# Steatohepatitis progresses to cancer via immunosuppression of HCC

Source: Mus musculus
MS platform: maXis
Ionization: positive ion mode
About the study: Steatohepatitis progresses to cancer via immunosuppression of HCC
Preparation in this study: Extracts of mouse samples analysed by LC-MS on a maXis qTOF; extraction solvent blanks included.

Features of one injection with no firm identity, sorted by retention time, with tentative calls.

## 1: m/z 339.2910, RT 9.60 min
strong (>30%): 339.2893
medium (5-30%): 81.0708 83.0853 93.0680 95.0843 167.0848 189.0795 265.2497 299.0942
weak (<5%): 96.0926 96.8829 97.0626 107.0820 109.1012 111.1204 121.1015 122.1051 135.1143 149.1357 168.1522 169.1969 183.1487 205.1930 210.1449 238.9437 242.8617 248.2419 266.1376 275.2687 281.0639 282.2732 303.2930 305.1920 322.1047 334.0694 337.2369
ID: Ion formula probably C21H39O3+.

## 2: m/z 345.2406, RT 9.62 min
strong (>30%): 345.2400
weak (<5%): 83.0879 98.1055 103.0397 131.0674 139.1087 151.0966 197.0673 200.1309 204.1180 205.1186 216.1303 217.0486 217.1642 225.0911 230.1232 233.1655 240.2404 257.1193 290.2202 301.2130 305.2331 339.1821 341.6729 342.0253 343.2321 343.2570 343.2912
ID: Ion formula probably C20H34NaO3+. Another ion of the same compound would help confirm this.

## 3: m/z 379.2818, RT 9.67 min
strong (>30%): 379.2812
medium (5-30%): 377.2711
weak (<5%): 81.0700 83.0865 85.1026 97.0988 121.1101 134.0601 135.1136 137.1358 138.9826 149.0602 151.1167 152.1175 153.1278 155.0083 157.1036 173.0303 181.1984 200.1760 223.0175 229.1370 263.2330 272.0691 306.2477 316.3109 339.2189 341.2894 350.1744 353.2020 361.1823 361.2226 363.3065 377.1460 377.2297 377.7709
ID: Ion formula probably C21H40NaO4+. Another ion of the same compound would help confirm this.

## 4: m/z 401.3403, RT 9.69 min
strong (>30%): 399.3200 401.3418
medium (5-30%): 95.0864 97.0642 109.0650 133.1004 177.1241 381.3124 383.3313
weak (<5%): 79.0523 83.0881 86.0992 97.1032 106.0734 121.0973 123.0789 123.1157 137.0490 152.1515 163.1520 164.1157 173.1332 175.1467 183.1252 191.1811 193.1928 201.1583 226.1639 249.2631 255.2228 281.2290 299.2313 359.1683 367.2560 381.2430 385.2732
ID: Ion formula probably C27H45O2+.

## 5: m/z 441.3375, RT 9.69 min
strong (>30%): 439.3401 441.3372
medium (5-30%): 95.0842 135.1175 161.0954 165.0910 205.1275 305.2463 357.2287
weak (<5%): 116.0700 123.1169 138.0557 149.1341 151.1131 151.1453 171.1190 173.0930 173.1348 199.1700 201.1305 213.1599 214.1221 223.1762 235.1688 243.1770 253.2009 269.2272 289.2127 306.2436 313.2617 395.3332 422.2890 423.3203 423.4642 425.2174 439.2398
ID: Ion formula probably C29H45O3+. Another ion of the same compound would help confirm this.

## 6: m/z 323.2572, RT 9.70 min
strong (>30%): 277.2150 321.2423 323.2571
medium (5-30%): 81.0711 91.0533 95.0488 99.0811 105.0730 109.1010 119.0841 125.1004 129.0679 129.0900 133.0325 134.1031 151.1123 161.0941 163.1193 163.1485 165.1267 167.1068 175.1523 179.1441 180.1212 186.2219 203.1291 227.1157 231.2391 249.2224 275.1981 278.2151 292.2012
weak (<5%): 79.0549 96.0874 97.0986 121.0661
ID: Likely formula C20H34O3 ([M+H]+, ion C20H35O3+). (p = 0.77).
Peaks: 79.0549 = C6H7+; 81.0711 = C6H9+; 91.0533 = C7H7+; 95.0488 = C6H7O+; 99.0811 = C6H11O+; 109.1010 = C8H13+; 119.0841 = C9H11+; 121.0661 = C8H9O+; 129.0900 = C7H13O2+; 151.1123 = C10H15O+; 163.1485 = C12H19+; 165.1267 = C11H17O+; 167.1068 = C10H15O2+; 179.1441 = C12H19O+; 249.2224 = C17H29O+ (loss of C3H6O2); 275.1981 = C18H27O2+ (loss of C2H8O); 277.2150 = C18H29O2+ (loss of C2H6O); 323.2571 = precursor

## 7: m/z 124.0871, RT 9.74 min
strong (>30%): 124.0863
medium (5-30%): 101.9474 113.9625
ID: Ion formula probably C6H10N3+. A better scan would help confirm this.

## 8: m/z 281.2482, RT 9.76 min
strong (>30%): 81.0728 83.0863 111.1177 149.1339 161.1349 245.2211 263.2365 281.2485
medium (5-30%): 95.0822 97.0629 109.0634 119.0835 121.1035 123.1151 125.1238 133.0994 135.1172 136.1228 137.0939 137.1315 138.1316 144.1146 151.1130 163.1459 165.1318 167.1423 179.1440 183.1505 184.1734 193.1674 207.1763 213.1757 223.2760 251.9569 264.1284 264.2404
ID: Composition C18H33O2+; not identified further.
